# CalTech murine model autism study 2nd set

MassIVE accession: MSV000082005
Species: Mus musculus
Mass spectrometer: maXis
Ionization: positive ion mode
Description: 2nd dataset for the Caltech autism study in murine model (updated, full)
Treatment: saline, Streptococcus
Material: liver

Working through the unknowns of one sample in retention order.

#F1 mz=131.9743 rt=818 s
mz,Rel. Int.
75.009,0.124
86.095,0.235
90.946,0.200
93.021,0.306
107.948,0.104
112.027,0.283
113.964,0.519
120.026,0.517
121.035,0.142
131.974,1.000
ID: Reads as iron adduct ion (FeC2H6NO2+). A better scan would help confirm this.

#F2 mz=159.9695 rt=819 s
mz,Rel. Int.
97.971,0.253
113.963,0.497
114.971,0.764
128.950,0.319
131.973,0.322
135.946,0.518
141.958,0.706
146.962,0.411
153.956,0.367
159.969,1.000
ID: Likely inorganic or metal-containing ion.

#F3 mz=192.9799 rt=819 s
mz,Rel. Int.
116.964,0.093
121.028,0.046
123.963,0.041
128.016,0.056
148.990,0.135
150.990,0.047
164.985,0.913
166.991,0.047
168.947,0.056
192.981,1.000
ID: Likely inorganic or metal-containing ion. A better scan would help confirm this.

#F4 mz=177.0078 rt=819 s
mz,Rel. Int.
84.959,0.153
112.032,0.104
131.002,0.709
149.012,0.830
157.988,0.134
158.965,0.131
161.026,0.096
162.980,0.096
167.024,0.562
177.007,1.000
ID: Likely metal adduct ion.

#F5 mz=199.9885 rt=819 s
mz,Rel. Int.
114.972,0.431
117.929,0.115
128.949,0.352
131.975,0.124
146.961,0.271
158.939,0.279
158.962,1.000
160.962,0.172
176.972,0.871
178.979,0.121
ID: Likely inorganic or metal-containing ion. A better scan would help confirm this.

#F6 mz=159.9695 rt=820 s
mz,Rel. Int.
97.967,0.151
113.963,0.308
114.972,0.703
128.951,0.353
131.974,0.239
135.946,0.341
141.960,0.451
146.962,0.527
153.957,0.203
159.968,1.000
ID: Likely inorganic or metal-containing ion.

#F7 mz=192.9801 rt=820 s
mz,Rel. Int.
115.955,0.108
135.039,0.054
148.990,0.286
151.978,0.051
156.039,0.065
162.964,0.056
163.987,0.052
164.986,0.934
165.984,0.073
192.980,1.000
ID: Likely inorganic or metal-containing ion. A better scan would help confirm this.

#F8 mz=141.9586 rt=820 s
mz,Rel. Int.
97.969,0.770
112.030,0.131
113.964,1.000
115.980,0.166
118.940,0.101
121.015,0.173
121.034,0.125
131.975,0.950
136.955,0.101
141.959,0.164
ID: Likely inorganic or metal-containing ion.

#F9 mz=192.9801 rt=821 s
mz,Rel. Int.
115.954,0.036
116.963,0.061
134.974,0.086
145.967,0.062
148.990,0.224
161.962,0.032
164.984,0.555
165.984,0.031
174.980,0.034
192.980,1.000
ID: Likely inorganic or metal-containing ion.

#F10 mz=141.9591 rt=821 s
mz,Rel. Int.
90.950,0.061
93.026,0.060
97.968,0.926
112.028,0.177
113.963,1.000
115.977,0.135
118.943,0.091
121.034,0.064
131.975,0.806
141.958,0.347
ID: Likely inorganic or metal-containing ion.

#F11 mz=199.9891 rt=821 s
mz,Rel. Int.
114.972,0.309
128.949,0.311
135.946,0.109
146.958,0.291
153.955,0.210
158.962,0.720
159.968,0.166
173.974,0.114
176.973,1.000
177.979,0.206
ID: Likely inorganic or metal-containing ion.

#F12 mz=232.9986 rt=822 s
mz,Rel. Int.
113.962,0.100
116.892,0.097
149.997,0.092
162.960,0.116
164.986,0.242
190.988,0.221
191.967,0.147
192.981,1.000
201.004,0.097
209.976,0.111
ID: Tentative formulas, best first: C7H7Cl2N4O+ 0.09. Losses from the precursor: C2H2O to 190.988.

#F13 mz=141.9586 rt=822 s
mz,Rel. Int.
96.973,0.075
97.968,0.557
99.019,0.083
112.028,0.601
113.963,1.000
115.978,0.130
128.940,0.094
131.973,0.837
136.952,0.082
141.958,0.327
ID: Likely inorganic or metal-containing ion.

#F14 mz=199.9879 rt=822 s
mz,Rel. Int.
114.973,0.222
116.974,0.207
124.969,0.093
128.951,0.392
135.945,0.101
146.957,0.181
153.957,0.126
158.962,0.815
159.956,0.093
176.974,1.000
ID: Likely inorganic or metal-containing ion.

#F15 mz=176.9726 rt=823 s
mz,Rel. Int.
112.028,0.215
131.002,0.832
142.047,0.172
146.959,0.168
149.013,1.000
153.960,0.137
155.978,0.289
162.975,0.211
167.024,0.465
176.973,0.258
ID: Best ion formula, uncertain: CH7O6P2+. A better scan would help confirm this. Some main peaks are unassigned, so the spectrum may be mixed.

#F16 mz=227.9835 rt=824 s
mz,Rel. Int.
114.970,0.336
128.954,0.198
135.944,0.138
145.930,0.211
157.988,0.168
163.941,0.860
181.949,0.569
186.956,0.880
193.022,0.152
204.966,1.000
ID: Likely inorganic or metal-containing ion. A better scan would help confirm this.

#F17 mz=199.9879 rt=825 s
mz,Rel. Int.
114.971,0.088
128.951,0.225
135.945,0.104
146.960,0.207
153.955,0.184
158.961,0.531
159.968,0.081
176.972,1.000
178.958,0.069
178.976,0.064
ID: Likely inorganic or metal-containing ion.

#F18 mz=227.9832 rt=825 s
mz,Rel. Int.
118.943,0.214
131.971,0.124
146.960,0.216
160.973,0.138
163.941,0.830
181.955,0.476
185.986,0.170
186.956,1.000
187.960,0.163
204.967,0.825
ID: Likely inorganic or metal-containing ion.

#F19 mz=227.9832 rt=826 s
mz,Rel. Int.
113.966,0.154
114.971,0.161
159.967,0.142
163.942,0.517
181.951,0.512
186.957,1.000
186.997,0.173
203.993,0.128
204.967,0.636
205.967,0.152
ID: Likely inorganic or metal-containing ion. A better scan would help confirm this.

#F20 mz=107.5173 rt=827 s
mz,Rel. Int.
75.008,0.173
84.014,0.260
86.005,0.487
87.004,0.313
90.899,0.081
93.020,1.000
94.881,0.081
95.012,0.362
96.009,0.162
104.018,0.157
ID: No annotation.

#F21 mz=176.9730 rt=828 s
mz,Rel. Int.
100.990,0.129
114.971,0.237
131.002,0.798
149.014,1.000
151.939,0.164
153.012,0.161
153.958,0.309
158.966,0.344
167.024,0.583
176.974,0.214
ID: Best ion formula, uncertain: CH7O6P2+. A better scan would help confirm this. Some main peaks are unassigned, so the spectrum may be mixed.

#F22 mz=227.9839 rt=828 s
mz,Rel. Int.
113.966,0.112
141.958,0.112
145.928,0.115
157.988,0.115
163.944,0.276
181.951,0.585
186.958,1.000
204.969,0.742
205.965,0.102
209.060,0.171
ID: Likely inorganic or metal-containing ion.

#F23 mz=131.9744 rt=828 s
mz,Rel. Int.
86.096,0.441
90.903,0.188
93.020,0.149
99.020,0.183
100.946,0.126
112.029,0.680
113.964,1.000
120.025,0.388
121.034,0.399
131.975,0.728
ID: Reads as iron adduct ion (FeC2H6NO2+).

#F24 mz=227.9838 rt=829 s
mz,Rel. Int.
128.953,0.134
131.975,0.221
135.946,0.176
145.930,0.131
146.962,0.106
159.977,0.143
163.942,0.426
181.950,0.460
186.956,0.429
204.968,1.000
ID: Likely inorganic or metal-containing ion.

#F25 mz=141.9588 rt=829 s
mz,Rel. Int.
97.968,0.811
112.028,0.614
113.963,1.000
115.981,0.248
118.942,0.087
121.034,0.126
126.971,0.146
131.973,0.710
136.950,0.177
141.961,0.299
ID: Likely inorganic or metal-containing ion.

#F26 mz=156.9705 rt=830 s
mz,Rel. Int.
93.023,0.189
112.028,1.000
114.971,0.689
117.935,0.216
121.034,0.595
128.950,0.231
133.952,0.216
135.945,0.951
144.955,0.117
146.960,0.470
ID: Likely inorganic or metal-containing ion.

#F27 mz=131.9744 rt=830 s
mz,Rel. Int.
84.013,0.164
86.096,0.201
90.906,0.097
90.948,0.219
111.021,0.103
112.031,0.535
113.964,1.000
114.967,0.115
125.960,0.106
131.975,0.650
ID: Reads as iron adduct ion (FeC2H6NO2+). A better scan would help confirm this.

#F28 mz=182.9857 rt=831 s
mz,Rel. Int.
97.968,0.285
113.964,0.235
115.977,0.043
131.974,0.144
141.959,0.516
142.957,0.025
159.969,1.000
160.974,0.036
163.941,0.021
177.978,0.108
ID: Likely inorganic or metal-containing ion.

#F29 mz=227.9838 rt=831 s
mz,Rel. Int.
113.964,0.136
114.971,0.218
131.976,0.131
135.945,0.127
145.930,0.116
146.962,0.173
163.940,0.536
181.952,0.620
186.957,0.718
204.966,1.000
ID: Likely inorganic or metal-containing ion.

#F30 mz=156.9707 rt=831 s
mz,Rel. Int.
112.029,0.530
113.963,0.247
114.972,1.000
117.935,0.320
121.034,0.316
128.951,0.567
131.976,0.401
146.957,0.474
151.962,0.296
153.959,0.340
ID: Likely inorganic or metal-containing ion. A better scan would help confirm this.

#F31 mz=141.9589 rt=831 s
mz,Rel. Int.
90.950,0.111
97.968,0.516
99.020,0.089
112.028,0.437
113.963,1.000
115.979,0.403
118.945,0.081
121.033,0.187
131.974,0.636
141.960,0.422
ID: Likely inorganic or metal-containing ion.

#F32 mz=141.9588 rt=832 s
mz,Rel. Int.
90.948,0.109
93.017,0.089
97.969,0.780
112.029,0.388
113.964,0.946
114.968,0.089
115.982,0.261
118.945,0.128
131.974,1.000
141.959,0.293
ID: Likely inorganic or metal-containing ion.

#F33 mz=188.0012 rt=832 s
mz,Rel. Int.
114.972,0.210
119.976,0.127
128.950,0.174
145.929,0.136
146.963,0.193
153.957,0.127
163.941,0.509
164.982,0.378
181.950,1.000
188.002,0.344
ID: Likely inorganic or metal-containing ion.

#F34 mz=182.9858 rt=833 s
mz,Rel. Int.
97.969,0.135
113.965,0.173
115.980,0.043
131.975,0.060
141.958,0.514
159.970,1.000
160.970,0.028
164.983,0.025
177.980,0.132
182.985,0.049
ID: Likely inorganic or metal-containing ion.
